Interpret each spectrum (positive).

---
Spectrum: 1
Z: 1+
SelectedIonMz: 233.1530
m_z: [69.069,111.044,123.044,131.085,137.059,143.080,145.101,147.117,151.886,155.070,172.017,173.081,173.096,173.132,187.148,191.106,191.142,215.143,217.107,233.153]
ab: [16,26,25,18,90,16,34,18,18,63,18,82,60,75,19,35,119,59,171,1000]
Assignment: Ion formula C15H21O2+; adduct and structure open. Estimated probability 0.99. Retention time: 9.6 min.
Chance of each structure for C15H22O3 [M+H-H2O]+: Aerugidiol, CC1=CC(=O)C(=C(C)C)CC2C(C)(O)CCC12O: 0.05; CC1(C)CC2C=C(CO)C3(O)C(=O)CC3(C)C2C1: 0.05; something else: 0.90
Annotated peaks: m/z 69.069 C5H9+ (C10H12O2 lost); m/z 111.044 C6H7O2+ (C9H14 lost); m/z 123.044 C7H7O2+ (C8H14 lost); m/z 131.085 C10H11+ (C5H10O2 lost); m/z 137.059 C8H9O2+ (C7H12 lost); m/z 145.101 C11H13+ (C4H8O2 lost); m/z 147.117 C11H15+ (C4H6O2 lost); m/z 173.096 C12H13O+ (C3H8O lost); m/z 173.132 C13H17+ (C2H4O2 lost); m/z 187.148 C14H19+ (CH2O2 lost); m/z 191.106 C12H15O2+ (C3H6 lost); m/z 191.142 C13H19O+ (C2H2O lost); m/z 215.143 C15H19O+ (H2O lost); m/z 233.153 precursor

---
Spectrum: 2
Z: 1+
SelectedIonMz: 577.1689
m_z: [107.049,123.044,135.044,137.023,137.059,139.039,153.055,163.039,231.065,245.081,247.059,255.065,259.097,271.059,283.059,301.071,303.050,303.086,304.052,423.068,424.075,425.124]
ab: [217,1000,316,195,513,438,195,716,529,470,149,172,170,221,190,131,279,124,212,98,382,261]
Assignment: Best ion formula, uncertain: C31H29O11+. Estimated probability 0.62. Retention time: 9.5 min.
Chance of each structure for C31H28O11 [M+H]+: COc1ccc(C2Oc3c(c(O)cc4c3C(c3ccc(O)cc3O)C(O)C(c3ccc(O)c(O)c3)O4)CC2O)cc1O: 0.38; something else: 0.62
Annotated peaks: m/z 107.049 C7H7O+; m/z 123.044 C7H7O2+; m/z 135.044 C8H7O2+; m/z 137.023 C7H5O3+; m/z 137.059 C8H9O2+; m/z 139.039 C7H7O3+; m/z 153.055 C8H9O3+; m/z 163.039 C9H7O3+; m/z 231.065 C13H11O4+; m/z 245.081 C14H13O4+; m/z 255.065 C15H11O4+; m/z 259.097 C15H15O4+; m/z 271.059 C15H11O5+; m/z 283.059 C16H11O5+; m/z 301.071 C16H13O6+; m/z 303.050 C15H11O7+; m/z 303.086 C16H15O6+; m/z 425.124 C23H21O8+ (C8H8O3 lost)

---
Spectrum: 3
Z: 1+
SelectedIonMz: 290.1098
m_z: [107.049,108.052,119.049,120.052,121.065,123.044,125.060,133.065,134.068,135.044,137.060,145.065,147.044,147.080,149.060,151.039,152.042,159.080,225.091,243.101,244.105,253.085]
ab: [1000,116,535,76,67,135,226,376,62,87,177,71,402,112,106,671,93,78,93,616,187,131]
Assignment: Low-mass fragments fit 125.060 C7H9O2+, 123.044 C7H7O2+, 121.065 C8H9O+, 107.049 C7H7O+. Retention time: 9.8 min.

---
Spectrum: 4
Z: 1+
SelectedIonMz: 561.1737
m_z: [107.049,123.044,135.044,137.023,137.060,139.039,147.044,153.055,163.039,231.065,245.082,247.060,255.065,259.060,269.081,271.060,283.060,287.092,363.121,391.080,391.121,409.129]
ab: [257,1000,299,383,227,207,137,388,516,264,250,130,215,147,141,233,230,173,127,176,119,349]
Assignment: C31H29O10+; most likely C31H28O10 as [M+H]+. No structure assigned. A better scan would help confirm this. Estimated probability 0.81. Retention time: 9.8 min.
Annotated peaks: m/z 107.049 C7H7O+; m/z 123.044 C7H7O2+; m/z 135.044 C8H7O2+; m/z 137.023 C7H5O3+; m/z 137.060 C8H9O2+; m/z 139.039 C7H7O3+; m/z 147.044 C9H7O2+; m/z 153.055 C8H9O3+; m/z 163.039 C9H7O3+; m/z 231.065 C13H11O4+; m/z 247.060 C13H11O5+; m/z 255.065 C15H11O4+; m/z 259.060 C14H11O5+; m/z 269.081 C16H13O4+; m/z 271.060 C15H11O5+; m/z 283.060 C16H11O5+; m/z 287.092 C16H15O5+; m/z 363.121 C22H19O5+ (C9H10O5 lost); m/z 391.080 C22H15O7+ (C9H14O3 lost); m/z 409.129 C23H21O7+ (C8H8O3 lost)

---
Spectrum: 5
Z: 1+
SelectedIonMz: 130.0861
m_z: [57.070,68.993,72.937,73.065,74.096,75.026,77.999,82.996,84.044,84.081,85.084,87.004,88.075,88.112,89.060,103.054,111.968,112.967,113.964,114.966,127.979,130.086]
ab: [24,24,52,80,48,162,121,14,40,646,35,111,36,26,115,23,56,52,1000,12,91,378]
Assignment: C6H12NO2+; most likely C6H11NO2 as [M+H]+. No structure assigned. Retention time: 9.5 min.

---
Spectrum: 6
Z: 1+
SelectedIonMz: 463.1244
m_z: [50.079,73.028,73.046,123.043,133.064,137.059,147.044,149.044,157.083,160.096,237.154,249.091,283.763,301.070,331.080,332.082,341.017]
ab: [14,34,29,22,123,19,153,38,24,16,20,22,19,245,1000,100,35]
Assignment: Best ion formula, uncertain: C22H23O11+. Class: Flavonoids. Estimated probability 0.64. Retention time: 9.3 min.
Annotated peaks: m/z 133.064 C9H9O+; m/z 147.044 C9H7O2+; m/z 301.070 C16H13O6+ (C6H10O5 lost); m/z 331.080 C17H15O7+ (C5H8O4 lost)

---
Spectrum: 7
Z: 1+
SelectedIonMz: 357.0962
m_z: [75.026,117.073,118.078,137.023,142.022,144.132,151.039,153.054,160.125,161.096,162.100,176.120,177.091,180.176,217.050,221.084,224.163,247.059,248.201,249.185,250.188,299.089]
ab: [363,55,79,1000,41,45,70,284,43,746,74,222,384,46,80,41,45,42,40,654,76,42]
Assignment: C19H17O7+; most likely C19H16O7 as [M+H]+. No structure assigned. Estimated probability 0.83. Retention time: 9.8 min.
Annotated peaks: m/z 137.023 C7H5O3+; m/z 151.039 C8H7O3+; m/z 153.054 C8H9O3+; m/z 161.096 C11H13O+ (C8H4O6 lost); m/z 177.091 C11H13O2+ (C8H4O5 lost); m/z 217.050 C12H9O4+ (C7H8O3 lost); m/z 247.059 C13H11O5+ (C6H6O2 lost)

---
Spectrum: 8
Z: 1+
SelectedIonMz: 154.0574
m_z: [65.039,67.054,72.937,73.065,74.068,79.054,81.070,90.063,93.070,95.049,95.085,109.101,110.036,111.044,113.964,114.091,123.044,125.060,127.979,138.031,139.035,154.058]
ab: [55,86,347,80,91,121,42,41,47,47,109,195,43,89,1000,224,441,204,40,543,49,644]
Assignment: Low-mass fragments fit 79.054 C6H7+. Retention time: 9.7 min.

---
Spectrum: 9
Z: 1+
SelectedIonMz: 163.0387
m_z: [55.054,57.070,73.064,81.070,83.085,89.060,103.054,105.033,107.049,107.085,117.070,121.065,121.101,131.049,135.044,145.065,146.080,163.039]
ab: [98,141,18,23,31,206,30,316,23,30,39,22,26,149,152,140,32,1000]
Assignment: Ion formula C9H7O3+; adduct and structure open. Retention time: 9.6 min.

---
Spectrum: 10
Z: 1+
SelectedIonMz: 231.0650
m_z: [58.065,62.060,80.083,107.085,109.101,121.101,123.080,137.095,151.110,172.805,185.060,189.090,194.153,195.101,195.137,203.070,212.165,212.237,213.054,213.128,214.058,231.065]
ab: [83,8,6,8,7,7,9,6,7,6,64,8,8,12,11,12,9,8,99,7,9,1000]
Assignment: C13H11O4+; most likely C13H10O4 as [M+H]+. No structure assigned. Estimated probability 0.72. Retention time: 9.8 min.
Chance of each structure for C13H10O4 [M+H]+: Coniochaeton A, Cc1cc(O)c2c(=O)c3c(oc2c1)CCC3=O: 0.05; CC1COC2=C1C(=O)C(=O)c1c(O)cccc12: 0.05; something else: 0.90
Annotated peaks: m/z 185.060 C12H9O2+ (CH2O2 lost); m/z 203.070 C12H11O3+ (CO lost); m/z 213.054 C13H9O3+ (H2O lost); m/z 231.065 precursor

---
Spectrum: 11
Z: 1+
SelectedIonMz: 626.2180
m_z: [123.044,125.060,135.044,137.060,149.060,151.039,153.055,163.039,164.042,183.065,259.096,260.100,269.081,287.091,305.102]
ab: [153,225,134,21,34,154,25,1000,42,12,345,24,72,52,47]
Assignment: Low-mass fragments fit 125.060 C7H9O2+, 123.044 C7H7O2+. Ranked ion formulas (unconfirmed): C27H36N3O14+ (score 0.49, explains 100%). Retention time: 9.4 min.

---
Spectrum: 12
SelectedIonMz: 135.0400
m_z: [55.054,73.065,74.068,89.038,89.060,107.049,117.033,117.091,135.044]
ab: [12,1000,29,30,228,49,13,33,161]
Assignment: Not annotated. Retention time: 9.3 min.

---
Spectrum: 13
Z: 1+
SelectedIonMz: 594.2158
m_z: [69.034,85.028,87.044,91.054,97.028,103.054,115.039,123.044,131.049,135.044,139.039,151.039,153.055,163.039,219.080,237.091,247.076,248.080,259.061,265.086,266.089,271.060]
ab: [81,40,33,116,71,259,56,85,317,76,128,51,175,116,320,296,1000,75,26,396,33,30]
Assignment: Low-mass fragments fit 153.055 C8H9O3+, 139.039 C7H7O3+, 123.044 C7H7O2+, 115.039 C5H7O3+, 103.054 C8H7+, 97.028 C5H5O2+, 91.054 C7H7+, 69.034 C4H5O+. Ranked ion formulas (unconfirmed): C28H36NO13+ (score 0.20, explains 94%). Retention time: 9.3 min.

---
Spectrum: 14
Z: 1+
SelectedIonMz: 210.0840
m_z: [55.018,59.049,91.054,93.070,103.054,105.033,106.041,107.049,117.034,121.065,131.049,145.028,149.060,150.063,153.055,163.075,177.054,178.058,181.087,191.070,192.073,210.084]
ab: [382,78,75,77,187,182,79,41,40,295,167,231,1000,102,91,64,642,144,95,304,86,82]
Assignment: Likely Sinapaldehyde, COc1cc(C=CC=O)cc(OC)c1O (C11H12O4, [M+H]+). What was isolated is the M+1 isotope of that ion. Estimated probability 0.75. Retention time: 9.4 min.

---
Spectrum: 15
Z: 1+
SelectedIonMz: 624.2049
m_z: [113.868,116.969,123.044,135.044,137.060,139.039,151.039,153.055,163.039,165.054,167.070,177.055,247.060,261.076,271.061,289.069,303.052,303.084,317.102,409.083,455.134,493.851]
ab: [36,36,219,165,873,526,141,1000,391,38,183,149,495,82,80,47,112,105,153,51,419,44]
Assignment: Low-mass fragments fit 153.055 C8H9O3+, 139.039 C7H7O3+, 123.044 C7H7O2+. Ranked ion formulas (unconfirmed): C25H39NO15P+ (score 0.34, explains 98%); C30H35NNaO12+ (score 0.11, explains 95%). Retention time: 9.5 min.

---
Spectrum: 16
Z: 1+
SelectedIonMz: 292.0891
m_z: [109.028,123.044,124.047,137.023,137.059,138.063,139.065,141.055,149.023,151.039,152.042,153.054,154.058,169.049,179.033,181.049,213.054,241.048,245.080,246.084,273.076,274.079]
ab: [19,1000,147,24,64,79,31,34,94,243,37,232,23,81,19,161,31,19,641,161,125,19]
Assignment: Low-mass fragments fit 169.049 C8H9O4+, 153.054 C8H9O3+, 123.044 C7H7O2+. Retention time: 9.6 min.

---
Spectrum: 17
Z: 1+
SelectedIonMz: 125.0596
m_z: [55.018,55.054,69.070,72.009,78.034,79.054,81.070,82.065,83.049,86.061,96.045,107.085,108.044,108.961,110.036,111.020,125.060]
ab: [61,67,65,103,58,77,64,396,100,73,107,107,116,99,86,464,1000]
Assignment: C7H9O2+; most likely C7H8O2 as [M+H]+. No structure assigned. Retention time: 9.5 min.

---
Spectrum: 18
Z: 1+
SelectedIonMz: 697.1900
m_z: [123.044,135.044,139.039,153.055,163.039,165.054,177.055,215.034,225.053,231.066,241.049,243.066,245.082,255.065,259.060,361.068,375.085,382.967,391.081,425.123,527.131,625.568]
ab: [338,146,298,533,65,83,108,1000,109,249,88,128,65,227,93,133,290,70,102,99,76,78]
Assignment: Low-mass fragments fit 153.055 C8H9O3+, 139.039 C7H7O3+, 123.044 C7H7O2+. Retention time: 9.8 min.

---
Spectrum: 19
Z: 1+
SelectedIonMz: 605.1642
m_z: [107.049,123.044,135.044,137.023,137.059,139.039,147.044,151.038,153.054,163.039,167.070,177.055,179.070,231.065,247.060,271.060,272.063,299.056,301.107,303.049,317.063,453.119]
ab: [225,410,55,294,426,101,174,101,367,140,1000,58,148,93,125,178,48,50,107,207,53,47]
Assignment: Best ion formula, uncertain: C32H29O12+. Estimated probability 0.58. Retention time: 9.7 min.
Annotated peaks: m/z 107.049 C7H7O+; m/z 123.044 C7H7O2+; m/z 135.044 C8H7O2+; m/z 137.023 C7H5O3+; m/z 137.059 C8H9O2+; m/z 139.039 C7H7O3+; m/z 147.044 C9H7O2+; m/z 151.038 C8H7O3+; m/z 153.054 C8H9O3+; m/z 163.039 C9H7O3+; m/z 167.070 C9H11O3+; m/z 177.055 C10H9O3+; m/z 179.070 C10H11O3+; m/z 231.065 C13H11O4+; m/z 247.060 C13H11O5+; m/z 271.060 C15H11O5+; m/z 299.056 C16H11O6+; m/z 301.107 C17H17O5+; m/z 303.049 C15H11O7+

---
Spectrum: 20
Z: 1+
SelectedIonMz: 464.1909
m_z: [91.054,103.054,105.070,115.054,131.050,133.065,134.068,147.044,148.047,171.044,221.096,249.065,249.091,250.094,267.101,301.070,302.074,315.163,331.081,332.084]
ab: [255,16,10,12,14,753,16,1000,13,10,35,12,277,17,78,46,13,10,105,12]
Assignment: Best ion formula, uncertain: C23H30NO9+. Estimated probability 0.63. Retention time: 9.4 min.
Annotated peaks: m/z 91.054 C7H7+; m/z 133.065 C9H9O+; m/z 147.044 C9H7O2+; m/z 249.091 C17H13O2+; m/z 267.101 C17H15O3+ (C6H15NO6 lost); m/z 301.070 C16H13O6+ (C7H17NO3 lost); m/z 331.081 C17H15O7+ (C6H15NO2 lost)

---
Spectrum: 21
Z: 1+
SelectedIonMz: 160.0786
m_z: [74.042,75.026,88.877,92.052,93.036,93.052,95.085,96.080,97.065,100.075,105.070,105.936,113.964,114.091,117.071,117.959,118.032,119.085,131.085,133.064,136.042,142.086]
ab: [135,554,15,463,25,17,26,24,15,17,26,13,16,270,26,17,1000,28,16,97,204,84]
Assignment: Best ion formula, uncertain: C7H14NOS+. Estimated probability 0.57. Retention time: 9.7 min.
Annotated peaks: m/z 75.026 C3H7S+ (C4H7NO lost); m/z 92.052 C3H10NS+ (C4H4O lost); m/z 114.091 C6H12NO+ (CH2S lost); m/z 118.032 C4H8NOS+ (C3H6 lost)

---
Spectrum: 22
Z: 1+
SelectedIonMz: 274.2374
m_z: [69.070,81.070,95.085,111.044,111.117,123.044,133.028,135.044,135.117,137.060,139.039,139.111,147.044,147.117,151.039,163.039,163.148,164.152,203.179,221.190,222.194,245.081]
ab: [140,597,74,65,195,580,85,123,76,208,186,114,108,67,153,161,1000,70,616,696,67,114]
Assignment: Best ion formula, uncertain: C15H32NO3+. Estimated probability 0.80. Retention time: 9.6 min.
Annotated peaks: m/z 69.070 C5H9+; m/z 81.070 C6H9+ (C9H23NO3 lost); m/z 95.085 C7H11+ (C8H21NO3 lost); m/z 111.044 C6H7O2+ (C9H25NO lost); m/z 111.117 C8H15+ (C7H17NO3 lost); m/z 135.117 C10H15+ (C5H17NO3 lost); m/z 139.111 C9H15O+ (C6H17NO2 lost); m/z 147.117 C11H15+ (C4H17NO3 lost); m/z 163.148 C12H19+ (C3H13NO3 lost); m/z 203.179 C15H23+ (H9NO3 lost); m/z 221.190 C15H25O+ (2 H2O + NH3 lost)

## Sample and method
Organisms in the study include: Bacteria, Fungi
Acquired on: Q Exactive Plus
Sample: extract: 50% methanol soak; material: wood shavings extract; method: reverse phase LC-MS/MS, Q Exactive Plus
Project: Chemical composition of material extractives influences microbial growth and dynamics on wetted wood materials
Repository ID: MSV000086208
